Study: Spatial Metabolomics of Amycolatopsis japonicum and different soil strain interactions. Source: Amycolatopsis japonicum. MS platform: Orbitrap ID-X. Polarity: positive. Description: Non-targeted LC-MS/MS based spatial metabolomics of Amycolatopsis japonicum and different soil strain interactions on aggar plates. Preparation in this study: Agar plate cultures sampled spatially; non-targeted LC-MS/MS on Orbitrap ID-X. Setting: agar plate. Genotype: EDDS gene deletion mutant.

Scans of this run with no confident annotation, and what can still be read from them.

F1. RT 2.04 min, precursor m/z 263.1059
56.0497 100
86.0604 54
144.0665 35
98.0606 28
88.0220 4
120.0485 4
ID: Likely 2-acetamido-4-(2-acetamidoethylsulfanyl)butanoic acid, CC(=O)NCCSCCC(NC(C)=O)C(=O)O (C10H18N2O4S, [M+H]+). Class: Carboxylic acids and derivatives.
Ranked candidates for C10H18N2O4S [M+H]+: 2-acetamido-4-(2-acetamidoethylsulfanyl)butanoic acid, CC(=O)NCCSCCC(NC(C)=O)C(=O)O 71% | not listed 29%
Annotated peaks: m/z 56.0497 C3H6N+ | m/z 86.0604 C4H8NO+ (C6H11NO3S lost) | m/z 88.0220 C3H6NS+ (C7H13NO4 lost) | m/z 98.0606 C5H8NO+ (C5H11NO3S lost) | m/z 120.0485 C4H10NOS+ (C6H9NO3 lost)

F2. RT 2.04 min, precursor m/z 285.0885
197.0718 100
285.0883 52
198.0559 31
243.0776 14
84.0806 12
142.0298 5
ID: [M+Na]+ of C10H18N2O4S; best candidate, uncertain: 2-acetamido-4-(2-acetamidoethylsulfanyl)butanoic acid, CC(=O)NCCSCCC(NC(C)=O)C(=O)O. Another ion of the same compound would help confirm this.
Annotated peaks: m/z 84.0806 C5H10N+ | m/z 142.0298 C4H9NNaOS+ (C6H9NO3 lost) | m/z 197.0718 C7H14N2NaOS+ (C3H4O3 lost) | m/z 198.0559 C7H13NNaO2S+ (C3H5NO2 lost) | m/z 243.0776 C8H16N2NaO3S+ (C2H2O lost) | m/z 285.0883 C10H18N2NaO4S+ precursor

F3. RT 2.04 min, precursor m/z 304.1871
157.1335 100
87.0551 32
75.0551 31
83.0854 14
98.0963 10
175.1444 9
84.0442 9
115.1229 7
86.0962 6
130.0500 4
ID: Likely formula C13H25N3O5 ([M+H]+, ion C13H26N3O5+). A better scan would help confirm this.
Ranked candidates for C13H25N3O5 [M+H]+: Ala-Leu-Thr, CC(C)CC(NC(=O)C(C)N)C(=O)NC(C(=O)O)C(C)O 9% | Ala-Ile-Thr, CCC(C)C(NC(=O)C(C)N)C(=O)NC(C(=O)O)C(C)O 6% | Ile-Ala-Thr, CCC(C)C(N)C(=O)NC(C)C(=O)NC(C(=O)O)C(C)O 4% | Leu-Thr-Ala, CC(C)CC(N)C(=O)NC(C(=O)NC(C)C(=O)O)C(C)O 4% | not listed 77%
Annotated peaks: m/z 75.0551 C2H7N2O+ | m/z 83.0854 C6H11+ | m/z 84.0442 C4H6NO+ | m/z 86.0962 C5H12N+ | m/z 87.0551 C3H7N2O+ | m/z 98.0963 C6H12N+ | m/z 115.1229 C6H15N2+ (C7H11NO5 lost) | m/z 130.0500 C5H8NO3+ (C8H18N2O2 lost) | m/z 157.1335 C8H17N2O+ (C5H9NO4 lost) | m/z 175.1444 C8H19N2O2+ (C5H7NO3 lost)

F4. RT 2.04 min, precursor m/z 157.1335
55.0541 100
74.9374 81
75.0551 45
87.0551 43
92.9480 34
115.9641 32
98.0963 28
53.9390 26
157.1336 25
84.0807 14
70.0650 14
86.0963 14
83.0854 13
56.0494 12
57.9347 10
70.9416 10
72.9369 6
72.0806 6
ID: Likely formula C8H16N2O ([M+H]+, ion C8H17N2O+).
Annotated peaks: m/z 55.0541 C4H7+ (C4H10N2O lost) | m/z 56.0494 C3H6N+ (C5H11NO lost) | m/z 70.0650 C4H8N+ (C4H9NO lost) | m/z 72.0806 C4H10N+ (C4H7NO lost) | m/z 75.0551 C2H7N2O+ (C6H10 lost) | m/z 83.0854 C6H11+ (C2H6N2O lost) | m/z 84.0807 C5H10N+ (C3H7NO lost) | m/z 86.0963 C5H12N+ (C3H5NO lost) | m/z 87.0551 C3H7N2O+ (C5H10 lost) | m/z 98.0963 C6H12N+ (C2H5NO lost) | m/z 157.1336 C8H17N2O+ precursor

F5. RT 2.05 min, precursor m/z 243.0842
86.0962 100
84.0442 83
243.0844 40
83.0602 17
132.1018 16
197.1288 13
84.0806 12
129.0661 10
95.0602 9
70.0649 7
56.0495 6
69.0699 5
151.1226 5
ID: Fragments with one fitting formula: 95.0602 C5H7N2+, 84.0806 C5H10N+, 84.0442 C4H6NO+, 83.0602 C4H7N2+, 70.0649 C4H8N+, 69.0699 C5H9+, 56.0495 C3H6N+.

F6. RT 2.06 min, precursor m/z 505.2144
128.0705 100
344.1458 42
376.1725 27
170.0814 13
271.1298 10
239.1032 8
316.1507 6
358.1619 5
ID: Ion formula probably C20H33N4O11+.
Annotated peaks: m/z 128.0705 C6H10NO2+ | m/z 170.0814 C8H12NO3+ | m/z 239.1032 C11H15N2O4+ | m/z 316.1507 C13H22N3O6+ (C7H11NO5 lost) | m/z 344.1458 C14H22N3O7+ (C6H11NO4 lost)

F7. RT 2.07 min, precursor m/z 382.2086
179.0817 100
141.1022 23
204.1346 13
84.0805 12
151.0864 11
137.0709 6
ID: Ion formula probably C17H28N5O5+. Another ion of the same compound would help confirm this.
Annotated peaks: m/z 84.0805 C5H10N+ | m/z 137.0709 C7H9N2O+ | m/z 141.1022 C7H13N2O+ | m/z 151.0864 C8H11N2O+ | m/z 179.0817 C9H11N2O2+ | m/z 204.1346 C8H18N3O3+ (C9H10N2O2 lost)

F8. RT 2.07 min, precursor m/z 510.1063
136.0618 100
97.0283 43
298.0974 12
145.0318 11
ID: Likely formula C16H24N5O10PS ([M+H]+, ion C16H25N5O10PS+). Class: Purine nucleotides.
Ranked candidates for C16H24N5O10PS [M+H]+: CSCC1OC(n2cnc3c(=N)n(C4OC(COP(=O)(O)O)C(O)C4O)cnc32)C(O)C1O (in silico) 11% | not listed 89%
Annotated peaks: m/z 97.0283 C5H5O2+ | m/z 136.0618 C5H6N5+ | m/z 145.0318 C6H9O2S+
